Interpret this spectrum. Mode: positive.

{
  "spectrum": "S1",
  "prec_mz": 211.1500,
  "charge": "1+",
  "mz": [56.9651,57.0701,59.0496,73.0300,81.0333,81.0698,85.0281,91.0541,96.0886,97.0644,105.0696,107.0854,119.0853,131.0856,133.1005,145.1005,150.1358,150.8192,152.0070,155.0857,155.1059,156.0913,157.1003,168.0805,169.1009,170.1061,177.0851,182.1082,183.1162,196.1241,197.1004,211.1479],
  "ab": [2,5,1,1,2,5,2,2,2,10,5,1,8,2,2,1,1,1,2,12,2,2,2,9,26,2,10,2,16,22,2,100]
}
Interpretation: Fragments with one fitting formula: 155.0857 C12H11+, 131.0856 C10H11+, 107.0854 C8H11+, 81.0698 C6H9+, 57.0701 C4H9+. No confident formula. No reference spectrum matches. Observed at 5.7 min.

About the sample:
Sample origin: Mus musculus
Instrument: Q Exactive
This injection: extract: methanol-water (1:1); method: C18 reverse phase, positive mode, Q Exactive; latitude and longitude as deposited: 42.06 N, 87.67 W; strain: C57BL/6N; material: stool; time: post stress; sleep: ad libitum; treatment: MV
Study: ONR Primary - Stool
